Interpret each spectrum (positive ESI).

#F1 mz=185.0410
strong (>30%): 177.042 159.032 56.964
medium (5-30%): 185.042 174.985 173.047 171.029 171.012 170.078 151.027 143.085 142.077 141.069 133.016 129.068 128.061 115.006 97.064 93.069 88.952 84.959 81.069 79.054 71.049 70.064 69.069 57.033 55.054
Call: Tentative composition C6H10NaO5+. This spectrum alone may not be enough to confirm it. Much of the strong signal is not assigned to this ion. RT 6.0 min.

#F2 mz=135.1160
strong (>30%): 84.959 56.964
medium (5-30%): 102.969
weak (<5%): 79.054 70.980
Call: Tentative composition C10H15+. This ion alone may not settle the call. Much of the strong signal is not assigned to this ion. RT 6.0 min.

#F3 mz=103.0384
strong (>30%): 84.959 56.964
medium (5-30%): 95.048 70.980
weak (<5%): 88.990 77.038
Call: Tentative composition C4H7O3+. This spectrum alone may not be enough to confirm it. Much of the strong signal is not assigned to this ion. RT 6.1 min.

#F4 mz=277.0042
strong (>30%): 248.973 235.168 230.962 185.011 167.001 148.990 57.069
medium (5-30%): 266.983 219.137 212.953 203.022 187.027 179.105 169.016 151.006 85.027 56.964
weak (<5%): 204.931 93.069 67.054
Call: Reads as metal adduct ion. RT 6.0 min.

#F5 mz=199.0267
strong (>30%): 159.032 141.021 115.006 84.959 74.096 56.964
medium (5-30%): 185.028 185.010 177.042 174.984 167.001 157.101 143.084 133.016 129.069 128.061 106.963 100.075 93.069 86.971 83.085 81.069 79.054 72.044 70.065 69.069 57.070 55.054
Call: Probably not a sample metabolite as such: calcium adduct ion, CaC7H11O4+. RT 6.0 min.

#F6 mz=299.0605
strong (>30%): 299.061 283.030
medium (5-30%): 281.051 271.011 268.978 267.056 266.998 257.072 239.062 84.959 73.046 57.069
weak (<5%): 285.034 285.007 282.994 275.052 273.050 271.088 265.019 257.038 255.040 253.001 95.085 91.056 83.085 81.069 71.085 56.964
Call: Low-mass fragments fit 95.085 C7H11+, 83.085 C6H11+, 81.069 C6H9+, 71.085 C5H11+, 57.069 C4H9+. RT 6.1 min.

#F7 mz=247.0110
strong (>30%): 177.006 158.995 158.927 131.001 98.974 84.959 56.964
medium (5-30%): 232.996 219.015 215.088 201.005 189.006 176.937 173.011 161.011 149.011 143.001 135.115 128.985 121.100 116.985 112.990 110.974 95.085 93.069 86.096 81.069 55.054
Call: Probably not a sample metabolite as such: calcium adduct ion, CaC7H11O7+. RT 6.0 min.

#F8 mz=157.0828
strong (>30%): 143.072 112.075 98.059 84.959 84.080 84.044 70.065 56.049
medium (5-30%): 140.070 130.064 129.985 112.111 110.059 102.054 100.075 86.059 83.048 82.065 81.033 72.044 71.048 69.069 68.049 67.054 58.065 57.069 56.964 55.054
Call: Low-mass fragments fit 112.075 C6H10NO+, 110.059 C6H8NO+, 102.054 C4H8NO2+, 100.075 C5H10NO+, 98.059 C5H8NO+, 86.059 C4H8NO+, 84.080 C5H10N+, 84.044 C4H6NO+, 83.048 C5H7O+, 82.065 C5H8N+, 81.033 C5H5O+, 57.069 C4H9+. Possible markers: 84.080 (lysine or pipecolate immonium), 84.044 (glutamate or glutamine fragment). RT 6.0 min.

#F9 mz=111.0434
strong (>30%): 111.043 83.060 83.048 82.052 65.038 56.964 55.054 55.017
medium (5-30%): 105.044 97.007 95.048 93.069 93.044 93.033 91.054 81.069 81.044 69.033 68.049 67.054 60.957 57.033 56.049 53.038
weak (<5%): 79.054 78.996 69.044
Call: Likely formula C6H6O2 ([M+H]+, ion C6H7O2+). RT 6.0 min.

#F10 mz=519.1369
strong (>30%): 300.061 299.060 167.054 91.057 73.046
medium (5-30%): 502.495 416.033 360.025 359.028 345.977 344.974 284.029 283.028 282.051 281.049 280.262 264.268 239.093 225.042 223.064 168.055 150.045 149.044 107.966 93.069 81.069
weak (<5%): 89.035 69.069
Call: Low-mass fragments fit 168.055 C10H6N3+, 93.069 C7H9+, 81.069 C6H9+. RT 6.1 min.

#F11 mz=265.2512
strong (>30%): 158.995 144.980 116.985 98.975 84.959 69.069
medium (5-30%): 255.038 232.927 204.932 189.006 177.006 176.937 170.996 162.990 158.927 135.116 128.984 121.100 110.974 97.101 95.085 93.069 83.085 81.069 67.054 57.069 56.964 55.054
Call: The ion is C18H33O+. Much of the strong signal is not assigned to this ion. RT 6.0 min.

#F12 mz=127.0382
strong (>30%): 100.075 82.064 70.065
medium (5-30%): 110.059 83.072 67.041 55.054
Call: Low-mass fragments fit 55.054 C4H7+. RT 6.0 min.

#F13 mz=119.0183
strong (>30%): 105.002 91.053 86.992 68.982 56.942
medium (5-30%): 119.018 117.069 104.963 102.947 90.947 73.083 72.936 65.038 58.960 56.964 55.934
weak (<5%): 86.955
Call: Reads as inorganic or metal-containing ion. RT 6.0 min.

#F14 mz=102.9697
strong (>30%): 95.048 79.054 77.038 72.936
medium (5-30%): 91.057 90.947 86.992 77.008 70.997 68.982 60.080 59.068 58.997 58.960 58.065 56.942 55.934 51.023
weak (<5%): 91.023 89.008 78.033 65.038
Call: Unknown. RT 6.0 min.

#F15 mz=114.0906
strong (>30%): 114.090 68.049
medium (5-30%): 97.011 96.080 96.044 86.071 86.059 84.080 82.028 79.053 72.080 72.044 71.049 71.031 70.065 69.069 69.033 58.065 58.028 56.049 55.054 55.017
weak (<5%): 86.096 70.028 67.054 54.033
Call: Likely formula C6H11NO ([M+H]+, ion C6H12NO+). RT 6.0 min.
Assigned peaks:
  54.033 C3H4N+ (C3H8O lost)
  55.017 C3H3O+ (C3H9N lost)
  55.054 C4H7+ (C2H5NO lost)
  56.049 C3H6N+ (C3H6O lost)
  58.028 C2H4NO+ (C4H8 lost)
  58.065 C3H8N+ (C3H4O lost)
  67.054 C5H7+ (CH5NO lost)
  68.049 C4H6N+ (C2H6O lost)
  69.033 C4H5O+ (C2H7N lost)
  69.069 C5H9+ (CH3NO lost)
  70.028 C3H4NO+ (C3H8 lost)
  70.065 C4H8N+ (C2H4O lost)
  71.049 C4H7O+ (C2H5N lost)
  72.044 C3H6NO+ (C3H6 lost)
  72.080 C4H10N+ (C2H2O lost)
  79.053 C6H7+ (H2O + NH3 lost)
  84.080 C5H10N+ (CH2O lost)
  86.059 C4H8NO+ (C2H4 lost)
  86.096 C5H12N+ (CO lost)
  96.080 C6H10N+ (H2O lost)
  114.090 precursor
Candidates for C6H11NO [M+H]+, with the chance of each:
  Caprolactam, OC1=NCCCCC1 0.33
  2-imino-4-methylpentanal, CC(C)CC(=N)C=O 0.05
  2-iminohexanal, CCCCC(=N)C=O 0.05
  none of these 0.57

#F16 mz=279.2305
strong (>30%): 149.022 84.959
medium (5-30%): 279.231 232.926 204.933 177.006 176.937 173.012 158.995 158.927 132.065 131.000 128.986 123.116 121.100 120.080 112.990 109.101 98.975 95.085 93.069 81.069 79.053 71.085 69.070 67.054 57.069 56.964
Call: Tentative composition C18H31O2+. Much of the strong signal is not assigned to this ion. RT 6.0 min.

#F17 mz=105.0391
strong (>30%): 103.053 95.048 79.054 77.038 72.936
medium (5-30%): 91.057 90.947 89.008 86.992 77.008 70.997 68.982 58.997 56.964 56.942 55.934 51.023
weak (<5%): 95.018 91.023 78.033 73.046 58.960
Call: Mass differences fit C2H4 to 77.008, C2H6O to 58.997. RT 6.0 min.

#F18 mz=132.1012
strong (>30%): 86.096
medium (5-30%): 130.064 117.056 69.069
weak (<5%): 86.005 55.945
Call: [M+H]+ of C6H13NO2; a weak lead is Isoleucine, CCC(C)C(N)C(=O)O or something close to it. Class: Carboxylic acids and derivatives. RT 6.0 min.
Assigned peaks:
  69.069 C5H9+ (CH5NO2 lost)
  86.096 C5H12N+ (CH2O2 lost)
Candidates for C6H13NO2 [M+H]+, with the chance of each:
  Isoleucine, CCC(C)C(N)C(=O)O 0.53
  Leucine, CC(C)CC(N)C(=O)O 0.05
  none of these 0.42

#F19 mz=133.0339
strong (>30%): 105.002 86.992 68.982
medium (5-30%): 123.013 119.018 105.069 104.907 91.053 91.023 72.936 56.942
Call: Probably not a sample metabolite as such: magnesium adduct ion, MgC3H9O4+. RT 6.1 min.

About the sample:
Organism: Homo sapiens
Acquired on: Orbitrap Fusion Lumos
Preparation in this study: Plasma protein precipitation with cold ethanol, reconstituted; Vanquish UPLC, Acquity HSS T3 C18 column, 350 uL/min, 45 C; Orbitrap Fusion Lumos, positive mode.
Sample: extract: cold ethanol protein precipitation; group: suite 1 material A; method: C18 HSS T3, positive mode; material: plasma (NIST RM 8231 suite)
Dataset: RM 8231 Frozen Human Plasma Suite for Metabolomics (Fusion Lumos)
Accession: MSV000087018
